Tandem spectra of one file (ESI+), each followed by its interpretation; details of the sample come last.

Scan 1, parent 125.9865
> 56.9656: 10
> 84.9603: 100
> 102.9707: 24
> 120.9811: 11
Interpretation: Reads as calcium adduct ion (CaC3H4NO2+). Observed at 386 s.

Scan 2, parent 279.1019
> 67.0549: 13 (C5H7+)
> 80.9485: 30
> 81.0705: 16 (C6H9+)
> 95.0861: 12
> 167.0856: 58 (C13H11+)
> 179.0855: 10 (C14H11+)
> 195.0807: 55 (C14H11O+ loss of C4H4O2)
> 223.0754: 100 (C15H11O2+ loss of C3H4O)
> 233.0594: 13 (C16H9O2+ loss of C2H6O)
> 251.0707: 43 (C16H11O3+ loss of C2H4)
Interpretation: Likely formula C18H14O3 ([M+H]+, ion C18H15O3+). Observed at 377 s.
Candidates, with the chance of each: 0.49 2-ethoxy-3-phenylnaphthalene-1,4-dione, CCOC1=C(c2ccccc2)C(=O)c2ccccc2C1=O as [M+H]+ | 0.07 2-ethoxy-6-phenylnaphthalene-1,4-dione, CCOC1=CC(=O)c2cc(-c3ccccc3)ccc2C1=O as [M+H]+ | 0.04 ethyl 2-[3-(2-hydroxyphenyl)prop-2-enoyl]benzoate, CCOC(=O)c1ccccc1C(=O)C=Cc1ccccc1O as [M+H-H2O]+ | 0.03 CCOC1=C(c2ccccc2)C(=O)C(=O)c2ccccc21 as [M+H]+ (in silico) | 0.37 not listed

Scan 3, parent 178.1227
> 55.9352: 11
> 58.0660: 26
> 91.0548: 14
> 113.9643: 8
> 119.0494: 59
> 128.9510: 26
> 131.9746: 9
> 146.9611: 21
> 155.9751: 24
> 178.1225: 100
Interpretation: Composition C11H16NO+; not identified further. Observed at 420 s.

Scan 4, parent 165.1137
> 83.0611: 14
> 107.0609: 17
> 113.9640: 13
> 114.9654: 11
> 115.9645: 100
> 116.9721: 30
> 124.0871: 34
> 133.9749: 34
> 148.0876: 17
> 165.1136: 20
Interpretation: Tentative composition C8H13N4+. Much of the strong signal is not assigned to this ion. Observed at 457 s.

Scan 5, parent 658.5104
> 87.0447: 8 (C4H7O2+)
> 89.0603: 100 (C4H9O2+)
> 115.0179: 6
> 133.0861: 66 (C6H13O3+)
> 177.1121: 15 (C8H17O4+)
> 268.1754: 6 (C11H26NO6+)
> 270.9959: 7
> 298.1960: 7
> 459.2784: 8
> 531.3936: 6
Interpretation: Likely formula C33H68O11 ([M+NH4]+, ion C33H72NO11+). Likely class: Organooxygen compounds. Observed at 437 s.
Candidates for C33H68O11 [M+NH4]+, with the chance of each: 0.23 C13-Alcohol-10-ethoxylate, CCCCCCCCCCCCCOCCOCCOCCOCCOCCOCCOCCOCCOCCOCCO | 0.20 CCCCCCCCCCCC(C)OCCOCCOCCOCCOCCOCCOCCOCCOCCOCCO | 0.05 CC(C)CCCCCCCCCCOCCOCCOCCOCCOCCOCCOCCOCCOCCOCCO | 0.52 not listed

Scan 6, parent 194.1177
> 58.0660: 15 (C3H8N+)
> 70.9424: 3
> 107.0495: 4 (C7H7O+ loss of C4H9NO)
> 111.9687: 14
> 112.9671: 8
> 129.9789: 7
> 130.9779: 4
> 135.0442: 62 (C8H7O2+ loss of C3H9N)
> 148.9768: 3
> 194.1176: 100 (C11H16NO2+ precursor)
Interpretation: Tentatively (4-carboxyphenyl)methyl-trimethylazanium, C[N+](C)(C)Cc1ccc(C(=O)O)cc1 (C11H16NO2, [M]+). Observed at 439 s.
Candidates for C11H16NO2 [M]+, with the chance of each: 0.52 (4-carboxyphenyl)methyl-trimethylazanium, C[N+](C)(C)Cc1ccc(C(=O)O)cc1 | 0.48 not listed

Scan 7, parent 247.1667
> 124.0871: 100 (C6H10N3+)
> 125.8579: 5
Interpretation: Composition C12H19N6+; not identified further. A better scan would help confirm this. Observed at 426 s.

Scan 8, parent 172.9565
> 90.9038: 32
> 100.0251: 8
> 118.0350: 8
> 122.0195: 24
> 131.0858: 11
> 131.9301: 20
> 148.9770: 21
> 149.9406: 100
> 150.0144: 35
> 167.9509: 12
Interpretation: Likely inorganic or metal-containing ion. Observed at 393 s.

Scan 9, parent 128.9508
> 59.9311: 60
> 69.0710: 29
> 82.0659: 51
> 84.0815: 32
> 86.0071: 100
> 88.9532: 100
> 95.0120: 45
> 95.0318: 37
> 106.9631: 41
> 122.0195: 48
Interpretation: Likely inorganic or metal-containing ion. A better scan would help confirm this. Observed at 394 s.

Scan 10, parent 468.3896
> 57.0257: 5
> 89.0602: 100
> 133.0859: 58
> 177.1125: 14
> 239.1502: 7 (C10H23O6+)
> 283.1758: 34 (C12H27O7+)
> 417.5069: 7
Interpretation: Likely formula C24H50O7 ([M+NH4]+, ion C24H54NO7+). Likely class: Organooxygen compounds. Observed at 419 s.
Candidates for C24H50O7 [M+NH4]+, with the chance of each: 0.15 Hexaethylene glycol monododecyl ether, CCCCCCCCCCCCOCCOCCOCCOCCOCCOCCO | 0.05 CCCCCCCCCCC(C)OCCOCCOCCOCCOCCOCCO (in silico) | 0.04 CCCCCCCC(CCCC)OCCOCCOCCOCCOCCOCCO | 0.76 not listed

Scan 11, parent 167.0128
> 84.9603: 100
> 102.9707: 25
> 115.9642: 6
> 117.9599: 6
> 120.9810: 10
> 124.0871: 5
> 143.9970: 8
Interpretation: Likely inorganic or metal-containing ion. Observed at 429 s.

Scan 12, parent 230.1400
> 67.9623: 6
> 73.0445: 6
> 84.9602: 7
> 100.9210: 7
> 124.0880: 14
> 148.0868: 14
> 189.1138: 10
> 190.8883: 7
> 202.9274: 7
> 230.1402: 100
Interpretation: Composition C12H16N5+; not identified further. A better scan would help confirm this. Observed at 429 s.

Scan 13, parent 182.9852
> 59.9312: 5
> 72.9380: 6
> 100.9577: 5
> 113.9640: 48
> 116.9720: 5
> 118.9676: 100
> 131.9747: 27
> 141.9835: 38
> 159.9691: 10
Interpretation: Likely inorganic or metal-containing ion. Observed at 422 s.

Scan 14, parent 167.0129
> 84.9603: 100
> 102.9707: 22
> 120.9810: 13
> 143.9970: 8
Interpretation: Likely inorganic or metal-containing ion. Observed at 366 s.

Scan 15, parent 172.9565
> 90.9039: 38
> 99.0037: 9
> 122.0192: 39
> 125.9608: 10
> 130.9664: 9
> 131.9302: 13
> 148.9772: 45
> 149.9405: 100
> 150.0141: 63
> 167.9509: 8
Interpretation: Likely inorganic or metal-containing ion. Observed at 361 s.

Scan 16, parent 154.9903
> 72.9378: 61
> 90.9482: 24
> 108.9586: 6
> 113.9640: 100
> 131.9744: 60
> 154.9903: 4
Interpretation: Likely inorganic or metal-containing ion. Observed at 429 s.

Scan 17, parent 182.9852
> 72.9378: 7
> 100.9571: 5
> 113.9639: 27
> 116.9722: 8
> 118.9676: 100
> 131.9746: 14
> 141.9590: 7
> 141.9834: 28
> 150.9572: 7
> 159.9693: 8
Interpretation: Likely inorganic or metal-containing ion. Observed at 452 s.

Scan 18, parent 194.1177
> 58.0659: 21 (C3H8N+)
> 64.9781: 3
> 111.9688: 10
> 112.9669: 3
> 129.9790: 8
> 130.9767: 2
> 135.0442: 56 (C8H7O2+ loss of C3H9N)
> 136.0478: 3
> 148.9771: 3
> 194.1177: 100 (C11H16NO2+ precursor)
Interpretation: Tentatively (4-carboxyphenyl)methyl-trimethylazanium, C[N+](C)(C)Cc1ccc(C(=O)O)cc1 (C11H16NO2, [M]+). Observed at 409 s.
Candidates for C11H16NO2 [M]+, with the chance of each: 0.52 (4-carboxyphenyl)methyl-trimethylazanium, C[N+](C)(C)Cc1ccc(C(=O)O)cc1 | 0.48 not listed

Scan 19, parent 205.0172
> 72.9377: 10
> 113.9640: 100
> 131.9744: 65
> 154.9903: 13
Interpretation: Likely inorganic or metal-containing ion. Observed at 409 s.

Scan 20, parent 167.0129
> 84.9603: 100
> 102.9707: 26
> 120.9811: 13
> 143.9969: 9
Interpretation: Likely inorganic or metal-containing ion. Observed at 398 s.

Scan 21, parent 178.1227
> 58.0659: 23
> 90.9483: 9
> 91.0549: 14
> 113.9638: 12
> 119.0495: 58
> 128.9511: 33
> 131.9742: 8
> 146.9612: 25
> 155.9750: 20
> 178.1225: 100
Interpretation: Composition C11H16NO+; not identified further. Observed at 450 s.

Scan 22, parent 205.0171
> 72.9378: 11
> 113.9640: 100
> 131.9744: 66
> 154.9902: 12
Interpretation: Likely inorganic or metal-containing ion. Observed at 440 s.

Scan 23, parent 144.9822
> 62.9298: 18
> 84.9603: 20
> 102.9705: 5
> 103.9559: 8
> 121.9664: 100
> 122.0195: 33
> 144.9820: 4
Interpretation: Likely inorganic or metal-containing ion. Observed at 407 s.

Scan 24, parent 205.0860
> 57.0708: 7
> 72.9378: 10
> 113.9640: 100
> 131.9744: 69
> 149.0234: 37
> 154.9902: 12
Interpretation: Composition C12H13O3+; not identified further. A better scan would help confirm this. Much of the strong signal is not assigned to this ion. Observed at 405 s.

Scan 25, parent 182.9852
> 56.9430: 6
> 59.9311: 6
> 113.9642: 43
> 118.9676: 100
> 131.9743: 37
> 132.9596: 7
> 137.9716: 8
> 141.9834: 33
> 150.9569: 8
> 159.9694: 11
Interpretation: Likely inorganic or metal-containing ion. Observed at 392 s.

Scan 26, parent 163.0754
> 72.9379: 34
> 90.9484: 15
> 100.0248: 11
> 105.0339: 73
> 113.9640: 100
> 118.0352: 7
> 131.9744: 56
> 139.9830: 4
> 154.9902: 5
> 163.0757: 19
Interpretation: Composition C10H11O2+; not identified further. Much of the strong signal is not assigned to this ion. Observed at 393 s.

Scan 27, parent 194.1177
> 58.0659: 19 (C3H8N+)
> 107.0497: 3 (C7H7O+ loss of C4H9NO)
> 111.9685: 6
> 112.9671: 3
> 129.9791: 3
> 135.0442: 56 (C8H7O2+ loss of C3H9N)
> 194.1176: 100 (C11H16NO2+ precursor)
Interpretation: Composition C11H16NO2+; not identified further. A better scan would help confirm this. Observed at 379 s.
Candidates for C11H16NO2 [M]+, with the chance of each: 0.47 (4-carboxyphenyl)methyl-trimethylazanium, C[N+](C)(C)Cc1ccc(C(=O)O)cc1 | 0.53 not listed

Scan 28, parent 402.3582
> 57.0708: 6 (C4H9+)
> 78.1113: 5
> 220.9355: 6
> 283.2631: 100 (C18H35O2+)
> 284.2668: 12
> 402.3578: 23 (C23H48NO4+ precursor)
Interpretation: Tentative composition C23H48NO4+. A better scan would help confirm this. Observed at 399 s.

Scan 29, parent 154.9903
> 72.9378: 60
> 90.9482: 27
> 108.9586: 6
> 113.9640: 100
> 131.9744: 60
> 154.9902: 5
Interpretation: Likely inorganic or metal-containing ion. Observed at 399 s.

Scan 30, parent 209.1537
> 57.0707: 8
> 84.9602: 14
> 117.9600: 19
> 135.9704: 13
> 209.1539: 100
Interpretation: Composition C13H21O2+; not identified further. A better scan would help confirm this. Observed at 374 s.

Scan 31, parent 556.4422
> 71.0754: 5
> 86.1036: 5
> 89.0603: 100 (C4H9O2+)
> 133.0862: 69 (C6H13O3+)
> 177.1122: 20 (C8H17O4+)
> 243.2925: 6
> 371.2279: 23 (C16H35O9+)
> 529.7223: 6
Interpretation: Likely Octaethylene glycol monododecyl ether, CCCCCCCCCCCCOCCOCCOCCOCCOCCOCCOCCOCCO or a close isomer (C28H58O9, [M+NH4]+). Observed at 417 s.
Candidates for C28H58O9 [M+NH4]+, with the chance of each: 0.75 Octaethylene glycol monododecyl ether, CCCCCCCCCCCCOCCOCCOCCOCCOCCOCCOCCOCCO | 0.25 not listed

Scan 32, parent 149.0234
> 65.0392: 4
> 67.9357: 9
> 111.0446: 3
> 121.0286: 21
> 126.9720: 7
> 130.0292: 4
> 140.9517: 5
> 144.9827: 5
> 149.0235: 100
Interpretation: Composition C8H5O3+; not identified further. A better scan would help confirm this. Observed at 400 s.

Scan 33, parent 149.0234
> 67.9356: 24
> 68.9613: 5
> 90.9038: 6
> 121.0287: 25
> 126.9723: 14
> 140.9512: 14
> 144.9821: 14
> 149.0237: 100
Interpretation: Composition C8H5O3+; not identified further. A better scan would help confirm this. Observed at 431 s.

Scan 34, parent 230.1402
> 105.1252: 5
> 148.0870: 13 (C8H10N3+ loss of C4H6N2)
> 206.1202: 4
> 230.1404: 100 (C12H16N5+ precursor)
Interpretation: Likely formula C12H15N5 ([M+H]+, ion C12H16N5+). A better scan would help confirm this. Observed at 461 s.

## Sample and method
Species: Rattus norvegicus
Mass spectrometer: Q Exactive
Latitude and longitude as deposited: 42.06 N, 87.67 W
Time: time point 4
Material: blood plasma
Method: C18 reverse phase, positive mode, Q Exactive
Sleep: ad libitum
Strain: Sprague Dawley
Treatment: prebiotic diet (GOS and polydextrose)
Extract: methanol-water methanol-water (4:1)
Study: ONR Primary - Stool and Plasma
Tags: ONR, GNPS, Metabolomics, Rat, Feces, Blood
